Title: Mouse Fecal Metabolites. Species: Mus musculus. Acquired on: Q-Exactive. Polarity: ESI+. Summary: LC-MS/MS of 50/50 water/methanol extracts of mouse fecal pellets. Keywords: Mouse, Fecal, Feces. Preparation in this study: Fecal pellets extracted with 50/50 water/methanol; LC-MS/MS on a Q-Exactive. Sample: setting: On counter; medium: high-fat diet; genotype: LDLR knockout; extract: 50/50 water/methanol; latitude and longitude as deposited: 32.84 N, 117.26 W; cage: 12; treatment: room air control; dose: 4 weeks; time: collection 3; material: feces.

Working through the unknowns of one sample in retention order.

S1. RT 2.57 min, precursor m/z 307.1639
123.117 ... 16 "C9H15+", 126.022 ... 47
136.076 ... 13 "C8H10NO+", 138.092 ... 33 "C8H12NO+"
147.117 ... 17 "C11H15+", 152.071 ... 17 "C8H10NO2+"
164.071 ... 100 "C9H10NO2+", 165.074 ... 12
165.127 ... 16 "C11H17O+", 182.081 ... 28 "C9H12NO3+"
Assignment: Tentative composition C14H24N2NaO4+. This ion alone may not settle the call. Estimated probability 0.62.

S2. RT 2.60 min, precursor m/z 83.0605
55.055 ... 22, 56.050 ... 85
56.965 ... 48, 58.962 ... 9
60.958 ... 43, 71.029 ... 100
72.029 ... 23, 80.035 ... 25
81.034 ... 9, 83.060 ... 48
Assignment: Ion formula C4H7N2+; adduct and structure open. A better scan would help confirm this. Much of the strong signal is not assigned to this ion.

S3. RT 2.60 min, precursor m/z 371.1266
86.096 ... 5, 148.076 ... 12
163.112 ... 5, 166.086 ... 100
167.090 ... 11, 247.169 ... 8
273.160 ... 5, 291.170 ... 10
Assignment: Candidate ion formulas, none certain: C16H23N2O6S+ 0.16. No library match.

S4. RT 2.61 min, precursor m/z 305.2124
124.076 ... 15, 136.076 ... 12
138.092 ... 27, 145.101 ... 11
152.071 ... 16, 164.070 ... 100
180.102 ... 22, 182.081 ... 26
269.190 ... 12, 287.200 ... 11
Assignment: Tentative composition C19H29O3+. This ion alone may not settle the call. Much of the strong signal is not assigned to this ion.

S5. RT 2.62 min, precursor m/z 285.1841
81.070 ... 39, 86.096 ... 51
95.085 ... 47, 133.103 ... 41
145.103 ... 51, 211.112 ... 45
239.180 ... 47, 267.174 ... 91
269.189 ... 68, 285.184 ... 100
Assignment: Precursor loses H2O to 267.174, CH2O2 to 239.180. Low-mass fragments fit 95.085 C7H11+, 86.096 C5H12N+, 81.070 C6H9+. Possible markers: 86.096 (leucine or isoleucine immonium). No confident formula. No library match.

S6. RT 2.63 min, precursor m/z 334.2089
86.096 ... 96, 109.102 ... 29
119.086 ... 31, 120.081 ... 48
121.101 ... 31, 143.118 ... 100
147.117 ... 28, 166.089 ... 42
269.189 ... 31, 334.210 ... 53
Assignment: Low-mass fragments fit 147.117 C11H15+, 121.101 C9H13+, 120.081 C8H10N+, 119.086 C9H11+, 86.096 C5H12N+. Possible markers: 120.081 (phenylalanine immonium), 86.096 (leucine or isoleucine immonium). No confident formula. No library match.

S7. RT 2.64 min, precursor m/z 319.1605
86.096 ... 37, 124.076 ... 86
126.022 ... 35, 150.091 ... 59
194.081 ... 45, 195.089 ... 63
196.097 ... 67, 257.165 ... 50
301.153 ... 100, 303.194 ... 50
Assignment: Low-mass fragments fit 86.096 C5H12N+. Possible markers: 86.096 (leucine or isoleucine immonium). Candidate ion formulas, none certain: C12H23N4O6+ 0.38. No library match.

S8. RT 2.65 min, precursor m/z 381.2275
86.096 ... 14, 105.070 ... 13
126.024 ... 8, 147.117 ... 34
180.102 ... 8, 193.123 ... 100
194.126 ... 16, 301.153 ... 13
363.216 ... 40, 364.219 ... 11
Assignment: Precursor loses H2O to 363.216. Low-mass fragments fit 147.117 C11H15+, 105.070 C8H9+, 86.096 C5H12N+. Candidate ion formulas, none certain: C22H29N4O2+ 0.34. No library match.
